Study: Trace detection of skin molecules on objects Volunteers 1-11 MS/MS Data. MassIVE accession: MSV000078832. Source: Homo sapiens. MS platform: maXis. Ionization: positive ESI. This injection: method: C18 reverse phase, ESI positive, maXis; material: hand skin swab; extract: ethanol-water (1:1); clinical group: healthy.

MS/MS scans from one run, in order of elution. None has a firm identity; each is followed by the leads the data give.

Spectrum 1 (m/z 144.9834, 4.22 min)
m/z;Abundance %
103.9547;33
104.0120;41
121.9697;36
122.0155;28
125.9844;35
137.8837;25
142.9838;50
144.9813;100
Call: Likely iron adduct ion: FeC3H7NO2+. A better scan would help confirm this.

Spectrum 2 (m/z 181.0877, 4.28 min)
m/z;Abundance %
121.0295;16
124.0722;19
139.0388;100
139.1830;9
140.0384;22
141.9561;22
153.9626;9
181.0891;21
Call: Tentatively Propylparaben, CCCOC(=O)c1ccc(O)cc1 (C10H12O3, [M+H]+). A better scan would help confirm this.
Peak assignments: 139.0388 C7H7O3+ loss of C3H6; 121.0295 C7H5O2+ loss of C3H8O
Possible structures for C10H12O3 [M+H]+ (probability): 52% Propylparaben, CCCOC(=O)c1ccc(O)cc1; 30% Isopropylparaben, CC(C)OC(=O)c1ccc(O)cc1; 3% 4-Isopropoxybenzoic acid, CC(C)Oc1ccc(C(=O)O)cc1; 15% something else

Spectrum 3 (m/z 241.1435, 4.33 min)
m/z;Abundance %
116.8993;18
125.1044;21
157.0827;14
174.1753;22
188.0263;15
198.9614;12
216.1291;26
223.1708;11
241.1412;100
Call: Tentative composition C11H22NaO4+. Another ion of the same compound would help confirm this.

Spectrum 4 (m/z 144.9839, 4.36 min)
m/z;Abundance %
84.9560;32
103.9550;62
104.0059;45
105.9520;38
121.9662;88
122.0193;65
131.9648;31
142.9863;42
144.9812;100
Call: Likely iron adduct ion: FeC3H7NO2+.

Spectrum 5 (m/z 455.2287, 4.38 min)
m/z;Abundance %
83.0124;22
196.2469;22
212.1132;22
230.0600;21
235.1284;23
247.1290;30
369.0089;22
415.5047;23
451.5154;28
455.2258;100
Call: Tentative composition C21H36NaO9+. Another ion of the same compound would help confirm this. Much of the strong signal is not assigned to this ion.

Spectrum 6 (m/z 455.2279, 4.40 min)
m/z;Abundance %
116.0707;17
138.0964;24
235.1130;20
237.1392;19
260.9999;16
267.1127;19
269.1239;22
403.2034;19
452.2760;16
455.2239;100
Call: Tentative composition C21H36NaO9+. Another ion of the same compound would help confirm this. Much of the strong signal is not assigned to this ion.

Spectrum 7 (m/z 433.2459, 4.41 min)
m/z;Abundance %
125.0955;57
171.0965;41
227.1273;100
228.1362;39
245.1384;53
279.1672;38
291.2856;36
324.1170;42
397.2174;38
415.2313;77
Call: Tentative composition C21H37O9+.

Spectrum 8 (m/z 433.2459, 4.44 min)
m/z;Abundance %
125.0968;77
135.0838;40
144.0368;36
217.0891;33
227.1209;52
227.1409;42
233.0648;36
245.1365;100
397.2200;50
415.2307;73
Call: Tentative composition C21H37O9+. Much of the strong signal is not assigned to this ion.

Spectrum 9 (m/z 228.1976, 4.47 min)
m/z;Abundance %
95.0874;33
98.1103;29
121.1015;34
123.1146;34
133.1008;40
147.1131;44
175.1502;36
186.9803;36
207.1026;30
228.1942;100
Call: The ion is C13H26NO2+. Much of the strong signal is not assigned to this ion.

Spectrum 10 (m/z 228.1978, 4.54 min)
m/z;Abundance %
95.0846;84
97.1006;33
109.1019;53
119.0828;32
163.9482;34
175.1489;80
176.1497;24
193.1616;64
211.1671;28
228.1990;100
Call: Unknown.

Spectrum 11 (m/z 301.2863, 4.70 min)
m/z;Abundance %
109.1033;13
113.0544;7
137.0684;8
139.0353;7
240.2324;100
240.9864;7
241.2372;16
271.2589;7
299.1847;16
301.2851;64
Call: C17H37N2O2+; most likely C17H36N2O2 as [M+H]+. No structure assigned.
Peak assignments: 301.2851 C17H37N2O2+ precursor; 240.2324 C15H30NO+ loss of C2H7NO
Possible structures (probability): 30% lauramidopropyl dimethylamine oxide, CCCCCCCCCCCC(=O)NCCC[N+](C)(C)[O-] as [M+H]+; 11% N-[3-(2-hydroxyethylamino)propyl]dodecanamide, CCCCCCCCCCCC(=O)NCCCNCCO as [M+H]+; 6% N-[3-(2-aminoethoxy)propyl]dodecanamide, CCCCCCCCCCCC(=O)NCCCOCCN as [M+H]+; 5% 3-(dodecanoylamino)propyl-hydroxy-dimethylazanium, CCCCCCCCCCCC(=O)NCCC[N+](C)(C)O as [M]+; 4% N-[2-(2-hydroxyethylamino)ethyl]tridecanamide, CCCCCCCCCCCCC(=O)NCCNCCO as [M+H]+; 44% something else

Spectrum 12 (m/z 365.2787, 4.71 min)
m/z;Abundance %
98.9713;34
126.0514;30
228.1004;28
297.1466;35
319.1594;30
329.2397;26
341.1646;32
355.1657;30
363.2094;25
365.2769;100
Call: Tentative composition C19H38N2NaO3+. A better scan would help confirm this. Much of the strong signal is not assigned to this ion.

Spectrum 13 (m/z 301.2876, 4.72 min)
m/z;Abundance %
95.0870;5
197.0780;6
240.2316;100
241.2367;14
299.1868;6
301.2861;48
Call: C17H37N2O2+; most likely C17H36N2O2 as [M+H]+. No structure assigned. A better scan would help confirm this.
Peak assignments: 301.2861 C17H37N2O2+ precursor; 240.2316 C15H30NO+ loss of C2H7NO
Possible structures (probability): 24% lauramidopropyl dimethylamine oxide, CCCCCCCCCCCC(=O)NCCC[N+](C)(C)[O-] as [M+H]+; 5% N-[3-(2-hydroxyethylamino)propyl]dodecanamide, CCCCCCCCCCCC(=O)NCCCNCCO as [M+H]+; 5% 3-(dodecanoylamino)propyl-hydroxy-dimethylazanium, CCCCCCCCCCCC(=O)NCCC[N+](C)(C)O as [M]+; 4% N-[2-(2-hydroxyethylamino)ethyl]tridecanamide, CCCCCCCCCCCCC(=O)NCCNCCO as [M+H]+; 4% N-[3-(2-aminoethoxy)propyl]dodecanamide, CCCCCCCCCCCC(=O)NCCCOCCN as [M+H]+; 58% something else

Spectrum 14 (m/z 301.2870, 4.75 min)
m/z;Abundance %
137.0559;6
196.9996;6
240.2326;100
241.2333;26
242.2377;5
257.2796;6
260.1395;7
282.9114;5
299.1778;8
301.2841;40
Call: C17H37N2O2+; most likely C17H36N2O2 as [M+H]+. No structure assigned. A better scan would help confirm this.
Peak assignments: 301.2841 C17H37N2O2+ precursor; 240.2326 C15H30NO+ loss of C2H7NO
Possible structures (probability): 24% lauramidopropyl dimethylamine oxide, CCCCCCCCCCCC(=O)NCCC[N+](C)(C)[O-] as [M+H]+; 5% N-[3-(2-hydroxyethylamino)propyl]dodecanamide, CCCCCCCCCCCC(=O)NCCCNCCO as [M+H]+; 5% 3-(dodecanoylamino)propyl-hydroxy-dimethylazanium, CCCCCCCCCCCC(=O)NCCC[N+](C)(C)O as [M]+; 4% N-[2-(2-hydroxyethylamino)ethyl]tridecanamide, CCCCCCCCCCCCC(=O)NCCNCCO as [M+H]+; 4% N-[3-(2-aminoethoxy)propyl]dodecanamide, CCCCCCCCCCCC(=O)NCCCOCCN as [M+H]+; 58% something else

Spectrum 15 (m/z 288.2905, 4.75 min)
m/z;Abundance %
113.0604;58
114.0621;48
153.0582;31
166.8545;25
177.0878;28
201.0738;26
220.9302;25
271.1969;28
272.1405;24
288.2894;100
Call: Tentative composition C17H38NO2+. A better scan would help confirm this. Much of the strong signal is not assigned to this ion.

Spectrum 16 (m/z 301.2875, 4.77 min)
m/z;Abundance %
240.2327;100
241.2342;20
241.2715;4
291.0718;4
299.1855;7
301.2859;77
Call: Tentative composition C17H37N2O2+.
Peak assignments: 301.2859 C17H37N2O2+ precursor; 240.2327 C15H30NO+ loss of C2H7NO
Possible structures for C17H36N2O2 [M+H]+ (probability): 30% lauramidopropyl dimethylamine oxide, CCCCCCCCCCCC(=O)NCCC[N+](C)(C)[O-]; 5% N-[3-(2-hydroxyethylamino)propyl]dodecanamide, CCCCCCCCCCCC(=O)NCCCNCCO; 5% N-[2-(2-hydroxyethylamino)ethyl]tridecanamide, CCCCCCCCCCCCC(=O)NCCNCCO; 3% N-[3-(1-hydroxyethylamino)propyl]dodecanamide, CCCCCCCCCCCC(=O)NCCCNC(C)O; 57% something else

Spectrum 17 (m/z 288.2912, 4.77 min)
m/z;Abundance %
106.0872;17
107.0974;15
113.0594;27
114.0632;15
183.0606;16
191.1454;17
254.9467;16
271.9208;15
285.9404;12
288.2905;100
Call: Tentative composition C17H38NO2+. A better scan would help confirm this.

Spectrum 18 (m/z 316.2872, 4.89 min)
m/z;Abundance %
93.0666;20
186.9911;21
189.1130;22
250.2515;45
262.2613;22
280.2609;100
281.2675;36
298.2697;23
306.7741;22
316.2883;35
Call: The ion is C18H38NO3+. Much of the strong signal is not assigned to this ion.

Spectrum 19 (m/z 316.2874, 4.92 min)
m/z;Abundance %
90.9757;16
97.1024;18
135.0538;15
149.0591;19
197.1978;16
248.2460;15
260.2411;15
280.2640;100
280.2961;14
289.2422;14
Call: The ion is C18H38NO3+. Much of the strong signal is not assigned to this ion.

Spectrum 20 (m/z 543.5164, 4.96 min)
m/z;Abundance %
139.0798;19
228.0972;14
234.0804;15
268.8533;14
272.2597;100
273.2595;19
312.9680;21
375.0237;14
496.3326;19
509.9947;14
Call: Tentative composition C32H67N2O4+. A better scan would help confirm this. Much of the strong signal is not assigned to this ion.

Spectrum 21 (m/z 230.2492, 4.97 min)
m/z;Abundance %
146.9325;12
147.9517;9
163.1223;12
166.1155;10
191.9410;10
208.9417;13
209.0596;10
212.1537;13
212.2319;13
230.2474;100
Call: Tentative composition C14H32NO+. A better scan would help confirm this.

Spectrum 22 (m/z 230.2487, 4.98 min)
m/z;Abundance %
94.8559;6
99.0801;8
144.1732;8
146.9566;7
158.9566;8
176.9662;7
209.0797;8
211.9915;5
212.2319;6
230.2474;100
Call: Tentative composition C14H32NO+. A better scan would help confirm this.

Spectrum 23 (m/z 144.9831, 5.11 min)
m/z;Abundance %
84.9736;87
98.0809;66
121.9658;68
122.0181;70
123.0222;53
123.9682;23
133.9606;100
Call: Likely iron adduct ion: FeC3H7NO2+. A better scan would help confirm this.

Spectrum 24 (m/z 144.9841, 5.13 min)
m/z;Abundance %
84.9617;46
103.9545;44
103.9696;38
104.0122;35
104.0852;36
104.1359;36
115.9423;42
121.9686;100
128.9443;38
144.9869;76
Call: Likely iron adduct ion: FeC3H7NO2+. A better scan would help confirm this.

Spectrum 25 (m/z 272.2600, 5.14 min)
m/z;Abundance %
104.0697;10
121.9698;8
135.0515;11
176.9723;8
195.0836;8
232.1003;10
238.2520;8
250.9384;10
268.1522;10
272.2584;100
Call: Tentative composition C16H34NO2+.

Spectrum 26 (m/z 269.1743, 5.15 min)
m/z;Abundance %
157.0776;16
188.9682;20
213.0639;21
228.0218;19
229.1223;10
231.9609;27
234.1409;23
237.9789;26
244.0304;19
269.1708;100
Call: The ion is C13H26NaO4+. Another ion of the same compound would help confirm this.

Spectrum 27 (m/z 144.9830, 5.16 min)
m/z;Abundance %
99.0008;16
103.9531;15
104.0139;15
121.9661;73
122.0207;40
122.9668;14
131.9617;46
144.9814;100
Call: Likely iron adduct ion: FeC3H7NO2+. A better scan would help confirm this.

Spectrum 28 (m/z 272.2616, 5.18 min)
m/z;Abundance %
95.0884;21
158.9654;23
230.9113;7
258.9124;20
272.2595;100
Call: Tentative composition C16H34NO2+.

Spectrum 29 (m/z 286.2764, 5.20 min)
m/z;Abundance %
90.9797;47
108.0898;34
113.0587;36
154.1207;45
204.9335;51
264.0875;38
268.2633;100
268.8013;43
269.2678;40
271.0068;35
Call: Tentative composition C17H36NO2+.

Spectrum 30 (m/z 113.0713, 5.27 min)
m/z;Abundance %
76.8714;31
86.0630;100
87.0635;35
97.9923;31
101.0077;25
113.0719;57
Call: Tentative composition C5H9N2O+. A better scan would help confirm this. Much of the strong signal is not assigned to this ion.

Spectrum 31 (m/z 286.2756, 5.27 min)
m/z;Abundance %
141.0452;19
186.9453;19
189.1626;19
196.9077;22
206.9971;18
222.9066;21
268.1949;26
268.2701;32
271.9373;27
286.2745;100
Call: The ion is C17H36NO2+. A better scan would help confirm this. Much of the strong signal is not assigned to this ion.

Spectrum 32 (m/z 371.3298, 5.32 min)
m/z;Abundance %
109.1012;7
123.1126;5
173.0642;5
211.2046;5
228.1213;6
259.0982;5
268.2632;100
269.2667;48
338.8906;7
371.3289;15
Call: The ion is C21H43N2O3+. A better scan would help confirm this.
Peak assignments: 371.3289 C21H43N2O3+ precursor; 268.2632 C17H34NO+; 211.2046 C14H27O+; 109.1012 C8H13+

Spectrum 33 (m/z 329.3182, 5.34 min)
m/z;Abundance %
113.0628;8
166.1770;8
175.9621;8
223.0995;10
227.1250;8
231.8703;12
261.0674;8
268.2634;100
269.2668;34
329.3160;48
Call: Tentative composition C19H41N2O2+.
Peak assignments: 329.3160 C19H41N2O2+ precursor; 268.2634 C17H34NO+ loss of C2H7NO
Possible structures for C19H40N2O2 [M+H]+ (probability): 17% N,N-dimethyl-3-(tetradecanoylamino)propan-1-amine oxide, CCCCCCCCCCCCCC(=O)NCCC[N+](C)(C)[O-]; 83% something else

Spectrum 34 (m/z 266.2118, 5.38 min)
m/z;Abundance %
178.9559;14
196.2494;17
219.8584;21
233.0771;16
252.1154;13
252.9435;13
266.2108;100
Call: The ion is C14H29NNaO2+. Another ion of the same compound would help confirm this.
